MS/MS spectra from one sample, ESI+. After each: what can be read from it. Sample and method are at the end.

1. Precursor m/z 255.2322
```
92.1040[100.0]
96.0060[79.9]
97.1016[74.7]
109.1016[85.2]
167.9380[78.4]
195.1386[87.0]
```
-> Best ion formula, uncertain: C16H31O2+. Much of the strong signal is not assigned to this ion. The spectrum may be mixed. It comes off at 137 s. Collision energy 30.

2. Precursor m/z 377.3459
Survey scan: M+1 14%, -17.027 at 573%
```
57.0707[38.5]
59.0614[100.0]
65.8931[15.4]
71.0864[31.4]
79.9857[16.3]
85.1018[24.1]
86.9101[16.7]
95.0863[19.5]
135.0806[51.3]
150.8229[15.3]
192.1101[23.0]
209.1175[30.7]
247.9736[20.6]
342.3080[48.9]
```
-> The ion is C21H46NO4+. The selected precursor is its M+1 isotope peak. It comes off at 139 s. Collision energy 30.

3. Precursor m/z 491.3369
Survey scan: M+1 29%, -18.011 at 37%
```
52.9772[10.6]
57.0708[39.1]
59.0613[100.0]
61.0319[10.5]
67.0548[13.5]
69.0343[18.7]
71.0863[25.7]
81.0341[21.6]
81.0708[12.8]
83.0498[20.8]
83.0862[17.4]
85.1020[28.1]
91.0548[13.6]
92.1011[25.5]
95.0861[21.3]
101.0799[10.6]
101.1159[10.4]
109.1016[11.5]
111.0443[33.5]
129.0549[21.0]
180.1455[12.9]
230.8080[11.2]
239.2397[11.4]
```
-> Small ions: 109.1016 C8H13+, 95.0861 C7H11+, 91.0548 C7H7+, 85.1020 C6H13+, 83.0862 C6H11+, 83.0498 C5H7O+, 81.0708 C6H9+, 81.0341 C5H5O+, 71.0863 C5H11+, 69.0343 C4H5O+, 67.0548 C5H7+, 59.0613 C2H7N2+, 57.0708 C4H9+. It comes off at 138 s. Collision energy 30.

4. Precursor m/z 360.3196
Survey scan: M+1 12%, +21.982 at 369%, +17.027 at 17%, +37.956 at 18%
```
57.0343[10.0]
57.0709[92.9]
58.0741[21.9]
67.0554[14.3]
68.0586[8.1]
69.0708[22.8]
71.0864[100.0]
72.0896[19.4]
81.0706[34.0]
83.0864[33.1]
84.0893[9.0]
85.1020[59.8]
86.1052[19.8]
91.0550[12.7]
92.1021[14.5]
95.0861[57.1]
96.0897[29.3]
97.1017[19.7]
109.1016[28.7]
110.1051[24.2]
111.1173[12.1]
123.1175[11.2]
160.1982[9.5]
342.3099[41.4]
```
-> Probably MG 18:0, C21H42O4, as [M+H]+. The selected precursor is its M+1 isotope peak. It comes off at 129 s. Collision energy 30.

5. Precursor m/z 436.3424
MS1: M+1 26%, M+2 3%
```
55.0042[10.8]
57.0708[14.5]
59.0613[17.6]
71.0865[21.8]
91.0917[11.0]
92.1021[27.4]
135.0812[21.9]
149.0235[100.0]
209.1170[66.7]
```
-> Best ion formula, uncertain: C26H46NO4+. Another ion of the same compound would help confirm this. It comes off at 138 s. Collision energy 30.
Assigned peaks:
149.0235: C8H5O3+
135.0812: C9H11O+
71.0865: C5H11+
57.0708: C4H9+

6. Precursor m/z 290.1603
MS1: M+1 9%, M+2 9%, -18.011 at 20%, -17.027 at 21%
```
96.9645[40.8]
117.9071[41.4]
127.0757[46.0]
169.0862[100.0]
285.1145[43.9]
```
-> Best ion formula, uncertain: C13H24NO6+. It comes off at 137 s. Collision energy 30.
Assigned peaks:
169.0862: C9H13O3+ loss of C4H11NO3
127.0757: C7H11O2+ loss of C6H13NO4
Possible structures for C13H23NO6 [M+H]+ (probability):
0.10 diethyl 2-[(2S)-4-methyl-1-nitropentan-2-yl]propanedioate, CCOC(=O)C(C(=O)OCC)C(CC(C)C)C[N+](=O)[O-]
0.90 not listed

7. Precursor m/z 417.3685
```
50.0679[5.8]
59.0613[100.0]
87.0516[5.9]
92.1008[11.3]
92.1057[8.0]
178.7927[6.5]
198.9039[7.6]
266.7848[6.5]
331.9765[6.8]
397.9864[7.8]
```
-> Best ion formula, uncertain: C23H49N2O4+. Another ion of the same compound would help confirm this. The spectrum may be mixed. It comes off at 133 s. Collision energy 30.
Assigned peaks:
59.0613: C2H7N2+

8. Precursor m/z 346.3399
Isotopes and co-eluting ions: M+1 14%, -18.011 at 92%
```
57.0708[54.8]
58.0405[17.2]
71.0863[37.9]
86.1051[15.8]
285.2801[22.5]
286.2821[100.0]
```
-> Best ion formula, uncertain: C21H45O3+. The selected precursor is its M+1 isotope peak. It comes off at 132 s. Collision energy 30.

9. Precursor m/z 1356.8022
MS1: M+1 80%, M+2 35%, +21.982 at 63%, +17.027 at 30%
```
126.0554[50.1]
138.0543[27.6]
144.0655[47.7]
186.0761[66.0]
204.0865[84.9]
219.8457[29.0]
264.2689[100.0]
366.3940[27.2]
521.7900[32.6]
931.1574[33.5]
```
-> Best ion formula, uncertain: C65H118N3O26+. It comes off at 139 s. Collision energy 30.

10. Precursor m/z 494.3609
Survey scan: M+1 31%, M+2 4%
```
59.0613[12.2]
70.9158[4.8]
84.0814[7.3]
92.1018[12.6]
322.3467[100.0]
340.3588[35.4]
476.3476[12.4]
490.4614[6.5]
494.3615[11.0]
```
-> Small ions: 84.0814 C5H10N+, 59.0613 C2H7N2+. It comes off at 131 s. Collision energy 30.

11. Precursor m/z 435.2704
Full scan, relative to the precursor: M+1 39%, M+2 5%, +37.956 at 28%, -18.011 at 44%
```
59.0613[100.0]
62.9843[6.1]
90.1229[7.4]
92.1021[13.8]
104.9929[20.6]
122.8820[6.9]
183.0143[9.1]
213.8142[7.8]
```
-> Small ions: 59.0613 C2H7N2+. Tentative formulas, best first: C20H39N2O8+ (score 0.15, explains 41%). It comes off at 129 s. Collision energy 30.

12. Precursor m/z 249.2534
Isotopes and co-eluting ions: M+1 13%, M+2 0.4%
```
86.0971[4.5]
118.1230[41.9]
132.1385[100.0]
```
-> Small ions: 132.1385 C7H18NO+, 118.1230 C6H16NO+. It comes off at 132 s. Collision energy 30.

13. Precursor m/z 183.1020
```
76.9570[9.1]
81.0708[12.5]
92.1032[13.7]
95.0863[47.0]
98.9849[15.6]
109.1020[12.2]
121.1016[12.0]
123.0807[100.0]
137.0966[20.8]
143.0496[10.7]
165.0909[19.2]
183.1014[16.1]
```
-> C10H15O3+; most likely C10H14O3 as [M+H]+. No structure assigned. The spectrum may be mixed. It comes off at 128 s. Collision energy 30.
Assigned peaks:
183.1014: C10H15O3+ precursor
137.0966: C9H13O+ loss of CH2O2
123.0807: C8H11O+ loss of C2H4O2
121.1016: C9H13+ loss of CH2O3
109.1020: C8H13+ loss of C2H2O3
95.0863: C7H11+ loss of C3H4O3
81.0708: C6H9+ loss of C4H6O3

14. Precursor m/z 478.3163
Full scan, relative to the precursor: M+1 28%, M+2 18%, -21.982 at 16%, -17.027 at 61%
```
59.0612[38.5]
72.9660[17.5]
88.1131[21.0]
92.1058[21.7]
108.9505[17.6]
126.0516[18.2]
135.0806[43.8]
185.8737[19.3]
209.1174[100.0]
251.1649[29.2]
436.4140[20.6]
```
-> The ion is C27H44NO6+. This scan alone may not settle the call. It comes off at 133 s. Collision energy 30.

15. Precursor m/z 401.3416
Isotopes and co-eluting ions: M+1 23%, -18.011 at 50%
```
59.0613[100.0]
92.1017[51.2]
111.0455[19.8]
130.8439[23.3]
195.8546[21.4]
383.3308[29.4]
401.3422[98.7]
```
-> The ion is C27H45O2+. This scan alone may not settle the call. Much of the strong signal is not assigned to this ion. It comes off at 136 s. Collision energy 30.

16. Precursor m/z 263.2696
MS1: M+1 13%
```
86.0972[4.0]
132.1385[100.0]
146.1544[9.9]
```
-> Best ion formula, uncertain: C14H35N2O2+. This scan alone may not settle the call. It comes off at 137 s. Collision energy 30.
Assigned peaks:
146.1544: C8H20NO+ loss of C6H15NO
132.1385: C7H18NO+ loss of C7H17NO
86.0972: C5H12N+ loss of C9H23NO2

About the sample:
Sample origin: Homo sapiens
Instrument: Thermo Q Exactive Orbitrap
Extract: methanol
Material: melanoma cells
Strain: A375
Method: positive ion mode, C18 reversed phase
This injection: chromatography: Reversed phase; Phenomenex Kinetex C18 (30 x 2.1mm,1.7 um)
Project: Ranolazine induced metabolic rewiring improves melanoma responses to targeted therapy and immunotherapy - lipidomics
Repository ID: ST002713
